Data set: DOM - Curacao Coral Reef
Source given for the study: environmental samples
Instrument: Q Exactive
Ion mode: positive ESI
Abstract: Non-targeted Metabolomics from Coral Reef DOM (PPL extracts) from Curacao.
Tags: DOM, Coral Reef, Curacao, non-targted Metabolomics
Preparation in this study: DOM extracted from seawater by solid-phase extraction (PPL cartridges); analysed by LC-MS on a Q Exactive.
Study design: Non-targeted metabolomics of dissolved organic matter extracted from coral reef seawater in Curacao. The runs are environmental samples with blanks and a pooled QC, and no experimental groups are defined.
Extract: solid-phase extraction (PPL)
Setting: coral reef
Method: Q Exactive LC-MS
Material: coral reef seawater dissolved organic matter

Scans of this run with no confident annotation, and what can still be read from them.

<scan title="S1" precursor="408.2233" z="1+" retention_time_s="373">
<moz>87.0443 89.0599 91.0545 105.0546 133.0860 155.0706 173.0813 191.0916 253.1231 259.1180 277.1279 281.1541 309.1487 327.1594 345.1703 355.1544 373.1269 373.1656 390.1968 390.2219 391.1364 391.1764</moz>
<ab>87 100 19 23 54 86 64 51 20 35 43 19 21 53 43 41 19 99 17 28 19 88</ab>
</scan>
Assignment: C18H34NO9+; most likely C18H30O9 as [M+NH4]+. No structure assigned. A better scan would help confirm this.
Peak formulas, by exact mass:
87.0443 C4H7O2+
89.0599 C4H9O2+
91.0545 C7H7+
105.0546 C4H9O3+
133.0860 C6H13O3+
155.0706 C8H11O3+
173.0813 C8H13O4+
191.0916 C8H15O5+
259.1180 C12H19O6+
277.1279 C12H21O7+

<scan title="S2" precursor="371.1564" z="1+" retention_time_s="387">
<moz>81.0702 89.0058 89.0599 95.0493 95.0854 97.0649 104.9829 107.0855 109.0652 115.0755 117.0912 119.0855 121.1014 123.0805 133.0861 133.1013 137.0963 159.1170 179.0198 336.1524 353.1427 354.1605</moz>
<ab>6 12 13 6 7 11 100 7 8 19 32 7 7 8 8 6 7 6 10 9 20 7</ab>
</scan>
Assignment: Best ion formula, uncertain: C15H31O6S2+. A better scan would help confirm this.
Peak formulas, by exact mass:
81.0702 C6H9+
89.0058 C3H5OS+
89.0599 C4H9O2+
95.0493 C6H7O+
95.0854 C7H11+
97.0649 C6H9O+
104.9829 C3H5S2+
107.0855 C8H11+
109.0652 C7H9O+
115.0755 C6H11O2+
117.0912 C6H13O2+
119.0855 C9H11+
121.1014 C9H13+
123.0805 C8H11O+
133.0861 C6H13O3+
133.1013 C10H13+
137.0963 C9H13O+
159.1170 C12H15+
179.0198 C6H11O2S2+

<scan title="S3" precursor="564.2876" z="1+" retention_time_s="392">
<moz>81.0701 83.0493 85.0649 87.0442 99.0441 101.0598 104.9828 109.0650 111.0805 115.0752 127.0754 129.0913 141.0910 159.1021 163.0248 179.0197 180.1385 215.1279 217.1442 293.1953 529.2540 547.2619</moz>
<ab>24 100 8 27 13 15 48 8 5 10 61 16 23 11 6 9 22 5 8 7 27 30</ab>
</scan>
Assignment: Small ions: 159.1021 C8H15O3+, 141.0910 C8H13O2+, 129.0913 C7H13O2+, 127.0754 C7H11O2+, 115.0752 C6H11O2+, 109.0650 C7H9O+, 101.0598 C5H9O2+, 99.0441 C5H7O2+, 87.0442 C4H7O2+, 85.0649 C5H9O+, 83.0493 C5H7O+, 81.0701 C6H9+. No formula scored well. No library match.

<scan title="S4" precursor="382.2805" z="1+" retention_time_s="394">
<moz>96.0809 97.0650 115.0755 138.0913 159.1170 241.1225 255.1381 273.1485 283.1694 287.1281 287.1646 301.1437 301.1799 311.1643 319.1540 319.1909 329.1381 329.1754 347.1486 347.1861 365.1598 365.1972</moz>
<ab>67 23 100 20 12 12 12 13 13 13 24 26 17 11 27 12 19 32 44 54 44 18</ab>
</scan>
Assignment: The ion is C18H40NO7+. Some main peaks are unassigned, so the spectrum may be mixed.

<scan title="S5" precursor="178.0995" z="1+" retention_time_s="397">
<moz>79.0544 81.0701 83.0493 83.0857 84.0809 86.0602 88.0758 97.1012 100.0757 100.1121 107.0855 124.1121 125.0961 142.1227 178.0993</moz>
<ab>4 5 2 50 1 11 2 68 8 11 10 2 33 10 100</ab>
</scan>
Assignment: Tentatively 8-chlorooctanamide, NC(=O)CCCCCCCCl (C8H16ClNO, [M+H]+). Class: Fatty Acyls.
Structure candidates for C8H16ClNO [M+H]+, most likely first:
8-chlorooctanamide, NC(=O)CCCCCCCCl (64%)
other (36%)
Peak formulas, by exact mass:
79.0544 C6H7+ loss of C2H10ClNO
81.0701 C6H9+ loss of C2H8ClNO
83.0857 C6H11+ loss of C2H6ClNO
86.0602 C4H8NO+ loss of C4H9Cl
97.1012 C7H13+ loss of CH4ClNO
100.0757 C5H10NO+ loss of C3H7Cl
100.1121 C6H14N+ loss of C2H3ClO
142.1227 C8H16NO+ loss of HCl
178.0993 C8H17ClNO+ (precursor)

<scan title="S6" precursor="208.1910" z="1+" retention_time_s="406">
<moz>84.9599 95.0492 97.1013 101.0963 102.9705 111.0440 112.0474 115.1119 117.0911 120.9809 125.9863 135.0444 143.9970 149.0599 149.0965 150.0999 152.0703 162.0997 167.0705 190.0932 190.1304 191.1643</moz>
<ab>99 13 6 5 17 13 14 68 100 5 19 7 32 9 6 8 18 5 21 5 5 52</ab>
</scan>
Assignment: C10H26NO3+; most likely C10H22O3 as [M+NH4]+. No structure assigned. Some main peaks are unassigned, so the spectrum may be mixed.

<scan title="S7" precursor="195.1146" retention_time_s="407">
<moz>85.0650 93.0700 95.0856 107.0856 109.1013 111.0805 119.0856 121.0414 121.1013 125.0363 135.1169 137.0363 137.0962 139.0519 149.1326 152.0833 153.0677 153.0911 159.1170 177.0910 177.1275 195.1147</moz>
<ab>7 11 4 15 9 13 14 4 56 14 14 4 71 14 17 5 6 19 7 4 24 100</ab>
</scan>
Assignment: The ion is C8H20O3P+. Some main peaks are unassigned, so the spectrum may be mixed.

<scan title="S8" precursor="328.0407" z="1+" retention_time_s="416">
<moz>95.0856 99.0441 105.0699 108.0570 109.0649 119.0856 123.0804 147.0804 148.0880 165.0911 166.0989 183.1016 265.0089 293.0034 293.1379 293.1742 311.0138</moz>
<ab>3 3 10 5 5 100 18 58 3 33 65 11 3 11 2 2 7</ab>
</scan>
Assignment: Mass differences fit H2O + NH3 to 293.0034. Small ions: 123.0804 C8H11O+, 119.0856 C9H11+, 109.0649 C7H9O+, 105.0699 C8H9+. Candidate ion formulas, none certain: C14H15ClNO4S+ (score 0.39, explains 93%). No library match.
